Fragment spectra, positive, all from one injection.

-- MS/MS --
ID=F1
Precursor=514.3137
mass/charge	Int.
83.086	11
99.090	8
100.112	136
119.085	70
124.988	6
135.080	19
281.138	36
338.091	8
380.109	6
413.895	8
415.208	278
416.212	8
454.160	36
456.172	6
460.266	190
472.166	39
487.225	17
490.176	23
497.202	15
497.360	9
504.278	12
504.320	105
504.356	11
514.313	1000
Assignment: Small ions: 119.085 C9H11+, 100.112 C6H14N+. No formula scored well. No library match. Retention 38 s.

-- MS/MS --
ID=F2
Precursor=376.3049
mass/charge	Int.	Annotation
87.040	24
89.062	28
93.069	34
95.086	74	C7H11+
97.066	32
97.100	27
109.102	49	C8H13+
119.084	68
121.101	116	C9H13+
125.094	44
133.085	61
135.116	414	C10H15+
149.131	81	C11H17+
151.095	387	C6H15O4+
151.143	23
153.126	127	C10H17O+
175.016	69
191.179	536	C14H23+ loss of C6H19NO5
191.200	25
209.192	43
227.044	85
253.214	32
257.056	127
297.248	61
313.118	1000
341.269	132	C20H37O4+ loss of H2O + NH3
369.005	35
369.179	534
369.253	25
369.270	28
376.304	294	precursor
Assignment: Tentative composition C20H42NO5+. This scan alone may not settle the call. Retention 50 s.

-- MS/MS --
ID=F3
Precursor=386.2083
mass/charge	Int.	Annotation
83.049	80	C5H7O+
133.063	20
175.014	40	C6H8O4P+
227.046	31
257.056	93	C11H14O5P+ loss of C8H19N
313.119	972	C15H22O5P+ loss of C4H11N
369.182	1000	C19H30O5P+ loss of NH3
386.208	125	precursor
Assignment: Tentative composition C19H33NO5P+. Retention 50 s.

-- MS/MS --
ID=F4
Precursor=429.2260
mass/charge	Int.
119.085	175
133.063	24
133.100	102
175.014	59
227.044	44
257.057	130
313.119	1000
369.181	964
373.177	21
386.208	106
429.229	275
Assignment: Small ions: 133.100 C10H13+, 119.085 C9H11+. No formula scored well. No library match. Retention 50 s.

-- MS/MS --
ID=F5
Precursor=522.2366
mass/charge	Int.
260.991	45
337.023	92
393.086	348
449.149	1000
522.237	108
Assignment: Candidate ion formulas, none certain: C23H40NO10S+ (91% of fragment height). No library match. Retention 53 s.

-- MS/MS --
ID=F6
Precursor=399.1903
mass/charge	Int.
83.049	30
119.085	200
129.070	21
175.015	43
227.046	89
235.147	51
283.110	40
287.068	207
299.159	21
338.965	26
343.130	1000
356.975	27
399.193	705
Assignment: Small ions: 119.085 C9H11+. No formula scored well. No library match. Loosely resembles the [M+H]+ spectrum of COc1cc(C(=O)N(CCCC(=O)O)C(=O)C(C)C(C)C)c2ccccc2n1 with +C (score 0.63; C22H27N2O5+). Retention 56 s.

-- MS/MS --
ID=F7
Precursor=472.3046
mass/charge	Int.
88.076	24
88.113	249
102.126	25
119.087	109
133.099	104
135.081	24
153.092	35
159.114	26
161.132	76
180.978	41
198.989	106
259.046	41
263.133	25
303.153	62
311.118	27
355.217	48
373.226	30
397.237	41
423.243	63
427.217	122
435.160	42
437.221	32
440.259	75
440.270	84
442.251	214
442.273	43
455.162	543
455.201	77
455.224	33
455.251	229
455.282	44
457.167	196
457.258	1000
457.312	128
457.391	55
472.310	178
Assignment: Small ions: 161.132 C12H17+, 88.113 C5H14N+. No formula scored well. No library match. Retention 58 s.

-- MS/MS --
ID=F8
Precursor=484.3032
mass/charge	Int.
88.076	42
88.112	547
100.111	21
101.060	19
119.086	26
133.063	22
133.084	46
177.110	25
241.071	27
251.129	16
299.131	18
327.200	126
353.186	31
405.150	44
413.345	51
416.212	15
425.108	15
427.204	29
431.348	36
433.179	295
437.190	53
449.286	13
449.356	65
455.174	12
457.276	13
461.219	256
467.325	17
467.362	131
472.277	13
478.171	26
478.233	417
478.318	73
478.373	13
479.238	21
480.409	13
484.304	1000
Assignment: Small ions: 88.112 C5H14N+, 88.076 C4H10NO+. No formula scored well. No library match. Retention 59 s.

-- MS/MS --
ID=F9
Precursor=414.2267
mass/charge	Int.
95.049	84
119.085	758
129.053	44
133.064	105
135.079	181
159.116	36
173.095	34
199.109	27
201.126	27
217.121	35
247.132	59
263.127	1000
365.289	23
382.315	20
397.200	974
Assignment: Mass differences fit NH3 to 397.200. Candidate ion formulas, none certain: C24H32NO5+ (87% of fragment height). The first would be C24H28O5 as [M+NH4]+. Assuming C24H32NO5+: fragments: 397.200 C24H29O5+, 263.127 C15H19O4+, 247.132 C15H19O3+, 135.079 C9H11O+, 133.064 C9H9O+, 119.085 C9H11+, 95.049 C6H7O+. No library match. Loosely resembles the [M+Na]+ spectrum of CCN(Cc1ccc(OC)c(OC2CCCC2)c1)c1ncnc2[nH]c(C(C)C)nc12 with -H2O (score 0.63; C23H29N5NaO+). Retention 61 s.

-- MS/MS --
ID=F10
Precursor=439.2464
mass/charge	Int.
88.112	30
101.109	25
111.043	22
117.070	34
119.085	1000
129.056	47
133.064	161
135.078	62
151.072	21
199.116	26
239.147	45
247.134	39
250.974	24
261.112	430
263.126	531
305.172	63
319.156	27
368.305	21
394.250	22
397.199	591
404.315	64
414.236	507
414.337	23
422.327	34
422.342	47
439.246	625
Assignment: Mass differences fit C3H6 to 397.199. Small ions: 119.085 C9H11+. No formula scored well. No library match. Retention 62 s.

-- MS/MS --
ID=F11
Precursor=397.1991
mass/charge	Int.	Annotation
59.062	31
69.035	26
83.047	33
95.047	33
111.043	26
117.070	30
119.085	983	C9H11+
129.053	80	C6H9O3+
133.066	70
135.081	112	C9H11O+
171.114	20
187.111	23
207.101	45	C12H15O3+ loss of C12H14O2
239.146	33
263.126	558	C15H19O4+ loss of C9H10O
277.097	48
295.156	20
337.125	35
337.181	28
337.213	345
337.270	63
355.210	106
373.236	41
397.200	1000	precursor
Assignment: Composition C24H29O5+; not identified further. Retention 63 s.
Possible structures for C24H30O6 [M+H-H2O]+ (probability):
Dimethyldibenzylidene sorbitol, Cc1ccc(C2OC3COC(c4ccc(C)c(C)c4)OC3C(C(O)CO)O2)cc1C, p=21%
Cc1ccc(C)c(C2OC3COC(c4cc(C)ccc4C)OC3C(C(O)CO)O2)c1, p=4%
none of these, p=75%

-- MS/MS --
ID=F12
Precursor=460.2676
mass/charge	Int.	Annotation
119.085	534	C9H11+
129.054	15
133.065	20
135.080	184	C9H11O+
147.064	19
249.110	14
281.138	92	C15H21O5+ loss of C11H17NO
295.117	16
309.169	28	C17H25O5+ loss of C9H13NO
397.202	20
415.211	688	C24H31O6+ loss of C2H7N
425.230	29	C26H33O5+ loss of H2O + NH3
436.159	22
460.269	1000	precursor
Assignment: Tentative composition C26H38NO6+. Retention 63 s.

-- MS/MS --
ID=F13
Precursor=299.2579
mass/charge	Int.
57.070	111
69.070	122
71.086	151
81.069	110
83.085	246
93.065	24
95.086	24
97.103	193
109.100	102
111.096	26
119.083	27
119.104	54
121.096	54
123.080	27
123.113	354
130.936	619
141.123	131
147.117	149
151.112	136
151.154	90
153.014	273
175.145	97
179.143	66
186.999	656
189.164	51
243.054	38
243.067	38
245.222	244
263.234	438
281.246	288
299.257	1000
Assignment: Ion C18H35O3+, likely [M+H]+ of C18H34O3; structure open. Retention 65 s.

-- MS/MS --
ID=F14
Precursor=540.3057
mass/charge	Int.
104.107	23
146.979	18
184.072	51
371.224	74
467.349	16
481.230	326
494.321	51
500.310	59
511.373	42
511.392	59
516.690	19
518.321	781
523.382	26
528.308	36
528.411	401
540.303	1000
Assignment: Composition C26H48NNaO7P+; not identified further. Retention 67 s.

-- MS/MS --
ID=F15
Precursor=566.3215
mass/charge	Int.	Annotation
104.107	11	C5H14NO+
119.082	7
129.050	7
131.084	6
146.980	70	C2H5NaO4P+
184.072	32
269.224	8
361.272	31
371.221	6
383.252	41
437.202	5
481.231	130	C23H39NaO7P+ loss of C5H11N
493.194	17
500.309	12
507.247	232	C25H41NaO7P+ loss of C3H9N
511.383	17
518.323	101
528.297	13
528.411	58
540.247	6
540.305	237
540.403	20
548.310	16	C28H48NNaO6P+ loss of H2O
566.319	1000	precursor
Assignment: Ion C28H50NNaO7P+, likely [M+Na]+ of C28H50NO7P; structure open. Retention 67 s.

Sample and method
Organism: Mus musculus
This injection: material: plasma; treatment: maternal Western diet plus BPA; time: 10 months
Project: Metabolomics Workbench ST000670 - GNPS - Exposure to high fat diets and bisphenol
